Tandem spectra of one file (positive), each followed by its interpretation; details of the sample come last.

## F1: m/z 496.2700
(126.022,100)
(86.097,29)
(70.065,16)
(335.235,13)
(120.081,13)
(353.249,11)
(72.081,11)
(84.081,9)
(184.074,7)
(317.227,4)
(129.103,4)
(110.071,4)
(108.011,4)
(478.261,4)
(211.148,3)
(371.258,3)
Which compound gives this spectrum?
Likely formula C26H41NO6S ([M+H]+, ion C26H42NO6S+). Estimated probability 0.83. Observed at 3.9 min.
Peak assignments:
- 70.065 C4H8N+
- 72.081 C4H10N+
- 84.081 C5H10N+
- 86.097 C5H12N+
- 120.081 C8H10N+
- 126.022 C2H8NO3S+
- 317.227 C24H29+ (loss of C2H13NO6S)
- 353.249 C24H33O2+ (loss of C2H9NO4S)

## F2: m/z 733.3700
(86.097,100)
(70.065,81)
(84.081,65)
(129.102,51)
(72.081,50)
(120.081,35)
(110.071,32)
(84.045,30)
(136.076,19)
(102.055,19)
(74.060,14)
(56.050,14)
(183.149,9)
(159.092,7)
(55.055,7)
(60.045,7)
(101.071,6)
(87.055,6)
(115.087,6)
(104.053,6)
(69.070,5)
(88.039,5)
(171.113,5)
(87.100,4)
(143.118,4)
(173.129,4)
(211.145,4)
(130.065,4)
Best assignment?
Ranked ion formulas (unconfirmed): C41H53N2O10+ (92% of fragment height). By mass alone: 159.092 C10H11N2+, 136.076 C8H10NO+, 129.102 C6H13N2O+, 120.081 C8H10N+, 115.087 C5H11N2O+, 110.071 C5H8N3+, 102.055 C4H8NO2+, 101.071 C4H9N2O+, 87.055 C3H7N2O+, 86.097 C5H12N+, 84.081 C5H10N+, 84.045 C4H6NO+, 74.060 C3H8NO+, 72.081 C4H10N+, 70.065 C4H8N+, 69.070 C5H9+, 60.045 C2H6NO+, 56.050 C3H6N+, 55.055 C4H7+. Observed at 4.0 min.

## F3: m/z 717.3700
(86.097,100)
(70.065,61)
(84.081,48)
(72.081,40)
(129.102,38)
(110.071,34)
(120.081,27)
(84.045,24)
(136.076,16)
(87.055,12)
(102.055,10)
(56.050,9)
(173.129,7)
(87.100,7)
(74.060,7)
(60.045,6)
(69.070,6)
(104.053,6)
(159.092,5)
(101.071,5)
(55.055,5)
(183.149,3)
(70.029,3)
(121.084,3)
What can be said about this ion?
By mass alone: 173.129 C8H17N2O2+, 159.092 C10H11N2+, 136.076 C8H10NO+, 129.102 C6H13N2O+, 120.081 C8H10N+, 110.071 C5H8N3+, 102.055 C4H8NO2+, 101.071 C4H9N2O+, 87.055 C3H7N2O+, 86.097 C5H12N+, 84.081 C5H10N+, 84.045 C4H6NO+, 74.060 C3H8NO+, 72.081 C4H10N+, 70.065 C4H8N+, 69.070 C5H9+, 60.045 C2H6NO+, 56.050 C3H6N+. Observed at 4.1 min.

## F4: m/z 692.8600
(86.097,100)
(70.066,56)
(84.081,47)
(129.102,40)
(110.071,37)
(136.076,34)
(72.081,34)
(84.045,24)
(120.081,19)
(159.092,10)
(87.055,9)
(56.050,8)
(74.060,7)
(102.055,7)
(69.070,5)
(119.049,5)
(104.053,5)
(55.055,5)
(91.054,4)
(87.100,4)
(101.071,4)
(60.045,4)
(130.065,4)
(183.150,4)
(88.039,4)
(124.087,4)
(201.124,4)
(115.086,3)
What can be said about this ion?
By mass alone: 159.092 C10H11N2+, 136.076 C8H10NO+, 129.102 C6H13N2O+, 120.081 C8H10N+, 110.071 C5H8N3+, 102.055 C4H8NO2+, 87.055 C3H7N2O+, 86.097 C5H12N+, 84.081 C5H10N+, 84.045 C4H6NO+, 74.060 C3H8NO+, 72.081 C4H10N+, 70.066 C4H8N+, 69.070 C5H9+, 56.050 C3H6N+. Observed at 4.2 min.

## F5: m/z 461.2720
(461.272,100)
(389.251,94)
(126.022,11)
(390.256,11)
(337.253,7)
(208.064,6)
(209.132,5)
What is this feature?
Likely formula C21H42O9 ([M+Na]+, ion C21H42NaO9+). A better scan would help confirm this. Estimated probability 0.91. Observed at 4.3 min.
Peak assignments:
- 209.132 C16H17+
- 389.251 C18H38NaO7+ (loss of C3H4O2)
- 461.272 precursor
Possible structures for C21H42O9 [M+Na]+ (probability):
- CCCCCCOCCOCCOCCOCCOCCOCCOCCC(=O)O, p=0.35
- CC(O)COC(C)COC(C)COC(C)COC(C)COC(C)COCCC(=O)O, p=0.15
- none of these, p=0.50

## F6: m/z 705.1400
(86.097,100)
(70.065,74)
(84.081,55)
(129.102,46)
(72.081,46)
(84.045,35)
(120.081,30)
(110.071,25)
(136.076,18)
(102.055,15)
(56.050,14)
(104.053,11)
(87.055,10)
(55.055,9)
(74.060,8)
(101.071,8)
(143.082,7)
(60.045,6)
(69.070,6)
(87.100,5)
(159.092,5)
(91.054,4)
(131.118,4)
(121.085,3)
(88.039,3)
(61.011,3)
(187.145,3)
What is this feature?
By mass alone: 143.082 C6H11N2O2+, 136.076 C8H10NO+, 129.102 C6H13N2O+, 120.081 C8H10N+, 110.071 C5H8N3+, 102.055 C4H8NO2+, 101.071 C4H9N2O+, 87.055 C3H7N2O+, 86.097 C5H12N+, 84.081 C5H10N+, 84.045 C4H6NO+, 74.060 C3H8NO+, 72.081 C4H10N+, 70.065 C4H8N+, 69.070 C5H9+, 60.045 C2H6NO+, 56.050 C3H6N+, 55.055 C4H7+. Observed at 4.3 min.

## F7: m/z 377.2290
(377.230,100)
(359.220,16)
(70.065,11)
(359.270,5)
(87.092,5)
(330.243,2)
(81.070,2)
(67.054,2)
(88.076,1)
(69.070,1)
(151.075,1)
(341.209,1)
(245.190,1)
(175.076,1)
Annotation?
Ranked ion formulas (unconfirmed): C18H29N6O3+ (83% of fragment height). The first would be C18H28N6O3 as [M+H]+. If C18H29N6O3+: peaks explained: 359.220 C18H27N6O2+, 341.209 C18H25N6O+, 151.075 C9H11O2+, 88.076 C4H10NO+, 87.092 C4H11N2+, 81.070 C6H9+, 70.065 C4H8N+, 69.070 C5H9+, 67.054 C5H7+. Precursor loses H2O to 359.220. Observed at 4.4 min.

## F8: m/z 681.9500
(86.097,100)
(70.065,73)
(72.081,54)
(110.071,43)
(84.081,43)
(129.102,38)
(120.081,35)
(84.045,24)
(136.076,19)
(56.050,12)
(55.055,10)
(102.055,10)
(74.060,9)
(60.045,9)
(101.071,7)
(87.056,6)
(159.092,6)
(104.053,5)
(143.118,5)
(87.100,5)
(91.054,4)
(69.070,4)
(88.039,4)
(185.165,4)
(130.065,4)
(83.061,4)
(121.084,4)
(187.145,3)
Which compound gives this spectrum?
By mass alone: 159.092 C10H11N2+, 136.076 C8H10NO+, 129.102 C6H13N2O+, 120.081 C8H10N+, 110.071 C5H8N3+, 102.055 C4H8NO2+, 101.071 C4H9N2O+, 87.056 C3H7N2O+, 86.097 C5H12N+, 84.081 C5H10N+, 84.045 C4H6NO+, 74.060 C3H8NO+, 72.081 C4H10N+, 70.065 C4H8N+, 60.045 C2H6NO+, 56.050 C3H6N+, 55.055 C4H7+. Observed at 4.5 min.

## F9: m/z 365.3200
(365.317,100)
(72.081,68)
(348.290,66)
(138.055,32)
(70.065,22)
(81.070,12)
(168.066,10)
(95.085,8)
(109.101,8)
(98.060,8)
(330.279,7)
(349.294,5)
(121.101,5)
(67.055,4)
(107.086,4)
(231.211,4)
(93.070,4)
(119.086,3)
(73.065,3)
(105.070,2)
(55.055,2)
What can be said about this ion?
By mass alone: 138.055 C7H8NO2+, 121.101 C9H13+, 109.101 C8H13+, 107.086 C8H11+, 98.060 C5H8NO+, 95.085 C7H11+, 93.070 C7H9+, 81.070 C6H9+, 72.081 C4H10N+, 70.065 C4H8N+, 67.055 C5H7+. Observed at 4.5 min.

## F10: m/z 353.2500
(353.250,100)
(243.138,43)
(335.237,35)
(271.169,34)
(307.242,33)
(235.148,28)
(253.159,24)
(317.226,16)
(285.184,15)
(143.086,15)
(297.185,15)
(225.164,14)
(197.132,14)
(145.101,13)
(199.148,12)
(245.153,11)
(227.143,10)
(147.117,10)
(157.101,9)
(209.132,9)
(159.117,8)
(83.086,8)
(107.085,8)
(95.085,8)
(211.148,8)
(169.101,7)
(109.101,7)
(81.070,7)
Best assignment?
By mass alone: 147.117 C11H15+, 145.101 C11H13+, 143.086 C11H11+, 109.101 C8H13+, 107.085 C8H11+, 95.085 C7H11+, 83.086 C6H11+, 81.070 C6H9+. Observed at 4.6 min.

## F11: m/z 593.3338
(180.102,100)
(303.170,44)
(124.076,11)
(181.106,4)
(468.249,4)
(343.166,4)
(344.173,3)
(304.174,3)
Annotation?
[M+H]+ of C33H44N4O6; best candidate, uncertain: Urobilinogen, CCC1=C(C)C(Cc2[nH]c(Cc3[nH]c(CC4NC(=O)C(C)=C4CC)c(C)c3CCC(=O)O)c(CCC(=O)O)c2C)NC1=O. Estimated probability 0.70. Observed at 5.0 min.
Peak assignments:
- 124.076 C7H10NO+
- 180.102 C10H14NO2+
- 303.170 C17H23N2O3+
Possible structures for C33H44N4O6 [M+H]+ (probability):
- Urobilinogen, CCC1=C(C)C(Cc2[nH]c(Cc3[nH]c(CC4NC(=O)C(C)=C4CC)c(C)c3CCC(=O)O)c(CCC(=O)O)c2C)NC1=O, p=0.70
- CCC1=C(C)C(Cc2[nH]c(Cc3[nH]c(CC4NC(=O)C(CC)=C4C)c(C)c3CCC(=O)O)c(CCC(=O)O)c2C)NC1=O, p=0.06
- none of these, p=0.24

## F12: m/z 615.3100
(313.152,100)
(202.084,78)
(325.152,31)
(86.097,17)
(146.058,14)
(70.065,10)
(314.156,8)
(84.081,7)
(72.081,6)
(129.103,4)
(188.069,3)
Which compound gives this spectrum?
By mass alone: 86.097 C5H12N+, 84.081 C5H10N+, 72.081 C4H10N+, 70.065 C4H8N+. Observed at 5.1 min.

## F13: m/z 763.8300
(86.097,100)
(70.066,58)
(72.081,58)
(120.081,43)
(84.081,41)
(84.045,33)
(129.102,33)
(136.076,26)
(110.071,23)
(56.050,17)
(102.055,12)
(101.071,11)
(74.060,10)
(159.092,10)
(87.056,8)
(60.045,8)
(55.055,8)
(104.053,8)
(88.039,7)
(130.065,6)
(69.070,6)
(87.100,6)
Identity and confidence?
By mass alone: 159.092 C10H11N2+, 136.076 C8H10NO+, 130.065 C9H8N+, 129.102 C6H13N2O+, 120.081 C8H10N+, 110.071 C5H8N3+, 102.055 C4H8NO2+, 101.071 C4H9N2O+, 88.039 C3H6NO2+, 87.056 C3H7N2O+, 86.097 C5H12N+, 84.081 C5H10N+, 84.045 C4H6NO+, 74.060 C3H8NO+, 72.081 C4H10N+, 70.066 C4H8N+, 69.070 C5H9+, 60.045 C2H6NO+, 56.050 C3H6N+, 55.055 C4H7+. Observed at 5.2 min.

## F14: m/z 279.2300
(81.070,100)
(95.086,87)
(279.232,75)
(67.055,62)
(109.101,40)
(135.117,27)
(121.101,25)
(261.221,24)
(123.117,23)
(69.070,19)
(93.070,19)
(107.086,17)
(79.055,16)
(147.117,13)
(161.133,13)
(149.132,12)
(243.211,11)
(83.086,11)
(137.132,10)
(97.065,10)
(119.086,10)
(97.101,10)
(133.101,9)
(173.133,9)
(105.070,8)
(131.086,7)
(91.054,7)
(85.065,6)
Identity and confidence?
By mass alone: 149.132 C11H17+, 137.132 C10H17+, 135.117 C10H15+, 133.101 C10H13+, 123.117 C9H15+, 121.101 C9H13+, 109.101 C8H13+, 107.086 C8H11+, 105.070 C8H9+, 97.101 C7H13+, 97.065 C6H9O+, 95.086 C7H11+, 93.070 C7H9+, 91.054 C7H7+, 85.065 C5H9O+, 83.086 C6H11+, 79.055 C6H7+, 69.070 C5H9+, 67.055 C5H7+. Observed at 5.3 min.

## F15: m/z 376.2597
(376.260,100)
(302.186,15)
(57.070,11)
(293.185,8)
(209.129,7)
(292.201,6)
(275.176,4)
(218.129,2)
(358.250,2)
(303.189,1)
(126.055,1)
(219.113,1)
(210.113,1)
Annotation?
[M+H]+ of C21H33N3O3, probably CC(C)(C)C(=O)Nc1cc(NC(=O)C(C)(C)C)cc(NC(=O)C(C)(C)C)c1. Estimated probability 0.76. Observed at 5.3 min.
Peak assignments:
- 57.070 C4H9+ from *C(C)(C)C
- 126.055 C6H8NO2+
- 209.129 C11H17N2O2+ (loss of C10H17NO)
- 210.113 C11H16NO3+ (loss of C10H18N2)
- 218.129 C12H16N3O+ (loss of C9H18O2)
- 219.113 C12H15N2O2+ (loss of C9H19NO)
- 275.176 C16H23N2O2+ from *c1cc(NC(=O)C(C)(C)C)cc(NC(=O)C(C)(C)C)c1
- 292.201 C16H26N3O2+ from *Nc1cc(NC(=O)C(C)(C)C)cc(NC(=O)C(C)(C)C)c1
- 293.185 C16H25N2O3+ (loss of C5H9N)
- 302.186 C17H24N3O2+ (loss of C4H10O)
- 358.250 C21H32N3O2+ (loss of H2O)
- 376.260 precursor
Possible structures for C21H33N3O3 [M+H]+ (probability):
- CC(C)(C)C(=O)Nc1cc(NC(=O)C(C)(C)C)cc(NC(=O)C(C)(C)C)c1, p=0.76
- none of these, p=0.24

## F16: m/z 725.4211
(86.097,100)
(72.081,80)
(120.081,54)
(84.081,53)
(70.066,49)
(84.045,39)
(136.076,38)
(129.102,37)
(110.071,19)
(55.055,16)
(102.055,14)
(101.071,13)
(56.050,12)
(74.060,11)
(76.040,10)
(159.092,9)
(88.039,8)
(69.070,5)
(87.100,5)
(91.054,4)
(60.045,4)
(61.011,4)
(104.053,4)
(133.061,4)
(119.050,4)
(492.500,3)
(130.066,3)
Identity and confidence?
Ranked ion formulas (unconfirmed): C37H61N2O12+ (93% of fragment height). By mass alone: 159.092 C10H11N2+, 136.076 C8H10NO+, 129.102 C6H13N2O+, 120.081 C8H10N+, 110.071 C5H8N3+, 102.055 C4H8NO2+, 101.071 C4H9N2O+, 88.039 C3H6NO2+, 86.097 C5H12N+, 84.081 C5H10N+, 84.045 C4H6NO+, 76.040 C2H6NO2+, 74.060 C3H8NO+, 72.081 C4H10N+, 70.066 C4H8N+, 56.050 C3H6N+, 55.055 C4H7+. Observed at 5.4 min.

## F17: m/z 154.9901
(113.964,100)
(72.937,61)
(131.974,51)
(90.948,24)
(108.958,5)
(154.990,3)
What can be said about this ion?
Reads as inorganic or metal-containing ion. Estimated probability 0.80. Observed at 5.4 min.

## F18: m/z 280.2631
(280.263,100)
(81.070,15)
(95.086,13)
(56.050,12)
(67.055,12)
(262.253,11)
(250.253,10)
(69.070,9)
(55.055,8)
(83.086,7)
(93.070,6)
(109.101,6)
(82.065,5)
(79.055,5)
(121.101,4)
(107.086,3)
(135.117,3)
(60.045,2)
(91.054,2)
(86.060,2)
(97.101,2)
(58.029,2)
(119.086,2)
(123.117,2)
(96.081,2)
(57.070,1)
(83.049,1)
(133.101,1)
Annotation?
Tentatively the lipid SPB 18:2;O2 (C18H35NO2, [M+H-H2O]+). Estimated probability 0.67. Observed at 5.4 min.
Peak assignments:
- 55.055 C4H7+
- 56.050 C3H6N+
- 57.070 C4H9+
- 58.029 C2H4NO+
- 60.045 C2H6NO+
- 67.055 C5H7+
- 69.070 C5H9+
- 79.055 C6H7+
- 81.070 C6H9+ (loss of C12H25NO)
- 82.065 C5H8N+ (loss of C13H26O)
- 83.049 C5H7O+ (loss of C13H27N)
- 83.086 C6H11+ (loss of C12H23NO)
- 86.060 C4H8NO+ (loss of C14H26)
- 91.054 C7H7+ (loss of C11H27NO)
- 93.070 C7H9+ (loss of C11H25NO)
- 95.086 C7H11+ (loss of C11H23NO)
- 96.081 C6H10N+ (loss of C12H24O)
- 97.101 C7H13+ (loss of C11H21NO)
- 107.086 C8H11+ (loss of C10H23NO)
- 109.101 C8H13+ (loss of C10H21NO)
- 119.086 C9H11+ (loss of C9H23NO)
- 121.101 C9H13+ (loss of C9H21NO)
- 123.117 C9H15+ (loss of C9H19NO)
- 133.101 C10H13+ (loss of C8H21NO)
- 135.117 C10H15+ (loss of C8H19NO)
- 250.253 C17H32N+ (loss of CH2O)
- 262.253 C18H32N+ (loss of H2O)
- 280.263 precursor

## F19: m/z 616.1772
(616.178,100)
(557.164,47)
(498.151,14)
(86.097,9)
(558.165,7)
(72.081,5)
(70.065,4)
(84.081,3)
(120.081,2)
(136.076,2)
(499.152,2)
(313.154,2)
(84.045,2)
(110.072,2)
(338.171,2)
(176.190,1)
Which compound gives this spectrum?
By mass alone: 86.097 C5H12N+, 84.081 C5H10N+, 72.081 C4H10N+, 70.065 C4H8N+. Observed at 5.4 min.

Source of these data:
Sample origin: Mus musculus
Instrument: Q Exactive
Method: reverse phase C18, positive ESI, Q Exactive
Extract: methanol-water (1:1)
Material: caecum
Data set: ABX 3D Mouse Plates 1-16
